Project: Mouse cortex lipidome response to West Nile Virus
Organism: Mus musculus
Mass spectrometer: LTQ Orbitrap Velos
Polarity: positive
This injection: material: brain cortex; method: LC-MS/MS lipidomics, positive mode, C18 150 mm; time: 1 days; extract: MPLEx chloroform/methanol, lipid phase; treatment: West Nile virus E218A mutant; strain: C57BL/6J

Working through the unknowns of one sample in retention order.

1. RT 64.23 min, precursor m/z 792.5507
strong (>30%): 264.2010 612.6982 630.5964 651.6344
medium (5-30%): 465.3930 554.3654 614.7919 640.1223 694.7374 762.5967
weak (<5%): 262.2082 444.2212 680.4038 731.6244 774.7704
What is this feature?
Ion formula probably C45H79NO8P+. Much of the strong signal is not assigned to this ion.

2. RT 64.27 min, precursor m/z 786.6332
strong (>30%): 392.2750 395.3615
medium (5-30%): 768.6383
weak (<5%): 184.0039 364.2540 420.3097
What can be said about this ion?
Ion formula probably C45H89NO7P+.

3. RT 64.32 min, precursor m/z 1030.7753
strong (>30%): 282.2785 [C18H36NO+] 310.3098 [C20H40NO+] 623.5015 651.5331
medium (5-30%): 91.0541 [C7H7+] 93.0697 [C7H9+] 95.0854 [C7H11+] 97.1010 [C7H13+] 105.0697 [C8H9+] 107.0853 [C8H11+] 109.1009 [C8H13+] 117.0696 [C9H9+] 119.0852 [C9H11+] 121.1009 [C9H13+] 123.1166 [C9H15+] 129.0695 [C10H9+] 131.0852 [C10H11+] 133.1009 [C10H13+] 143.0851 [C11H11+] 145.1008 [C11H13+] 159.1165 [C12H15+] 267.2675 [C18H35O+] 341.3035 [C21H41O3+]
weak (<5%): 147.1164 [C11H15+] 157.1008 [C12H13+] 173.1320 184.0729 [C5H15NO4P+] 201.1632 [C15H21+]
What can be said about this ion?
Ion formula probably C61H109NO9P+. A better scan would help confirm this. Estimated probability 0.70.
Structure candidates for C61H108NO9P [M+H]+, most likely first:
- CCC=CCC=CCC=CCCCCCCCCCC(=O)OCC(COP(=O)(O)OCCNC(=O)CCCCCCCCCCCCCCC)OC(=O)CCCCCCCCCC=CCC=CCC=CCC (0.06)
- CCC=CCC=CCC=CCC=CCC=CCC=CCCCCCCCCCCCCCCCCC(=O)OCC(COP(=O)(O)OCCNC(=O)CCCCCCCCCCCCCCC)OC(=O)CCC (0.03)
- CCC=CCC=CCC=CCCCCCCCCCC(=O)OC(COC(=O)CCCCCCC=CCC=CCC=CCCCCC)COP(=O)(O)OCCNC(=O)CCCCCCCCCCCCCCC (0.03)
- something else (0.88)

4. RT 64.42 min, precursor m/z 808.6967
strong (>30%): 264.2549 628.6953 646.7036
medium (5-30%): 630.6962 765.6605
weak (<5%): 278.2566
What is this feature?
The ion is C49H94NO7+. A better scan would help confirm this.

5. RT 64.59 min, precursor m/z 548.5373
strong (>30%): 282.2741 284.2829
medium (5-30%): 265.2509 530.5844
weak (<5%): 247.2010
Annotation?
The ion is C36H70NO2+. A better scan would help confirm this. Much of the strong signal is not assigned to this ion.

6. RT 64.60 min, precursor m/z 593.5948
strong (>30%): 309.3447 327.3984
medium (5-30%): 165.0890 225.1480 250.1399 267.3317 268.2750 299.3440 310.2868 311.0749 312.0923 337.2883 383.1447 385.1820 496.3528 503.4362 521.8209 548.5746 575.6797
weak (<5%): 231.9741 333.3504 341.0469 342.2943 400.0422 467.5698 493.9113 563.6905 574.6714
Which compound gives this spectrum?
The ion is C38H77N2O2+. A better scan would help confirm this.

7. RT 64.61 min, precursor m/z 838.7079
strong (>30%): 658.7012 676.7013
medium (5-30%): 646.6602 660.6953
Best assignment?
The ion is C50H96NO8+. A better scan would help confirm this.

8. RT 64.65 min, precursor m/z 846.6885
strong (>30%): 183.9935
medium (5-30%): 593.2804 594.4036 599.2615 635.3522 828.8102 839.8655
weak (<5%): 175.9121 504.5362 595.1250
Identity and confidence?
Ion formula probably C48H97NO8P+. A better scan would help confirm this.

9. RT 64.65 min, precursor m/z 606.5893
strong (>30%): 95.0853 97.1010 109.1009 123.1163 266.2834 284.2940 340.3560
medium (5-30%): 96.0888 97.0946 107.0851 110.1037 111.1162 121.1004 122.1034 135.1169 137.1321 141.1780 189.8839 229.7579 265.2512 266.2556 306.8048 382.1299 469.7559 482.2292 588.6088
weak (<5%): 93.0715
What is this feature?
Small ions: 137.1321 C10H17+, 135.1169 C10H15+, 123.1163 C9H15+, 121.1004 C9H13+, 111.1162 C8H15+, 109.1009 C8H13+, 107.0851 C8H11+, 97.1010 C7H13+, 95.0853 C7H11+.

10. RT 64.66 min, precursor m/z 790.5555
strong (>30%): 184.0728 [C5H15NO4P+]
medium (5-30%): 164.0081 185.0762 649.5144 [C36H74O7P+]
weak (<5%): 120.9655 186.0771
Annotation?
A weak lead: PS 36:1, C42H80NO10P, [M+H]+. The call may need more than this one scan. Estimated probability 0.59.

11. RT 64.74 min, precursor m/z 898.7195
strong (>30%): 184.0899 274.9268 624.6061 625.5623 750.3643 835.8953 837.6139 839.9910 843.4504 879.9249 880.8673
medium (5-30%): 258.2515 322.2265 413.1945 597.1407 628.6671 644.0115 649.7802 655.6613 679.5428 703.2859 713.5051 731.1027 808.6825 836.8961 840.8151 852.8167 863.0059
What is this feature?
Ion formula probably C52H101NO8P+. A better scan would help confirm this.

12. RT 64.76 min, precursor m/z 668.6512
strong (>30%): 264.2679 [C18H34N+] 282.2784 [C18H36NO+] 300.2889 [C18H38NO2+] 318.2994 [C18H40NO3+] 650.6431 [C42H84NO3+ (loss of H2O)]
medium (5-30%): 95.0853 [C7H11+] 109.1009 [C8H13+] 156.1378 [C9H18NO+] 252.2678 [C17H34N+] 265.2518 [C18H33O+] 269.2465 [C17H33O2+] 297.2780 [C19H37O2+] 325.3089 [C21H41O2+] 368.3877 [C24H50NO+] 384.3459 [C23H46NO3+] 412.3770 [C25H50NO3+] 440.4082 [C27H54NO3+] 632.6321 [C42H82NO2+ (loss of 2 H2O)]
weak (<5%): 97.1010 [C7H13+] 111.1166 123.1165 270.2781 311.2933
Which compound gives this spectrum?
Probably Cer 42:0;O3, C42H85NO4, as [M+H]+. Estimated probability 0.71.

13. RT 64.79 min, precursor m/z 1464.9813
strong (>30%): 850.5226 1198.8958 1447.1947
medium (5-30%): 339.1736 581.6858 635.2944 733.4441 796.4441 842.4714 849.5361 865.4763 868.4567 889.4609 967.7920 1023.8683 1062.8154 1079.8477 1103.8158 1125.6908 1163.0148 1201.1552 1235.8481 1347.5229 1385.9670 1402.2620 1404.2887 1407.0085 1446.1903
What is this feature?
Ion formula probably C81H144NO17P2+. Much of the strong signal is not assigned to this ion.

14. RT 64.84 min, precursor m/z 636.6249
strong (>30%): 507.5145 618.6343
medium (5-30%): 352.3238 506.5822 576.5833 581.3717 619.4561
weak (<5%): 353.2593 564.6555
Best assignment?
Ion formula probably C41H82NO3+.

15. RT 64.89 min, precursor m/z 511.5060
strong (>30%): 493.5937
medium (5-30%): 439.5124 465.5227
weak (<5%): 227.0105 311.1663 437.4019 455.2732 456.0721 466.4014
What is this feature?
Ion formula probably C33H67O3+. A better scan would help confirm this. Much of the strong signal is not assigned to this ion.

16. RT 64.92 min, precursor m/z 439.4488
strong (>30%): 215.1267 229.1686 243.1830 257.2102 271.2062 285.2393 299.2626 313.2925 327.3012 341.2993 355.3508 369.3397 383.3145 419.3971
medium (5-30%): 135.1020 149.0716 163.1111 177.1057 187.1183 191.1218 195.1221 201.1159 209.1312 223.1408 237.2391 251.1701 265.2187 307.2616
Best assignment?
The ion is C29H59O2+. A better scan would help confirm this. Much of the strong signal is not assigned to this ion.

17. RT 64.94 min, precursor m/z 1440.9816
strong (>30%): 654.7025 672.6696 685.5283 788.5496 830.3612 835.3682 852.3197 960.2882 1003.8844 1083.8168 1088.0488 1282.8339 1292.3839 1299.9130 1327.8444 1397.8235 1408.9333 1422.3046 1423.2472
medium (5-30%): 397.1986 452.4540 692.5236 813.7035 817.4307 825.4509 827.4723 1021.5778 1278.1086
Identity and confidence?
Ion formula probably C79H144NO17P2+.

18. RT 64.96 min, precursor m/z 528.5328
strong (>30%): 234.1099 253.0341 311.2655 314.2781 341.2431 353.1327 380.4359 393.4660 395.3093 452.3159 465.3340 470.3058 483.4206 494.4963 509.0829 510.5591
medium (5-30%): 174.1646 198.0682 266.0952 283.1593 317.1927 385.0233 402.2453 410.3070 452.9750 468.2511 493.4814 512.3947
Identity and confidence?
Ion formula probably C33H70NO3+. A better scan would help confirm this. Much of the strong signal is not assigned to this ion.

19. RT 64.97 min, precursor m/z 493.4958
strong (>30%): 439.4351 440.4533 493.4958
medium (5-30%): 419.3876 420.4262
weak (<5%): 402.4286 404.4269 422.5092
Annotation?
Ion formula probably C33H65O2+. Another ion of the same compound would help confirm this. Much of the strong signal is not assigned to this ion.
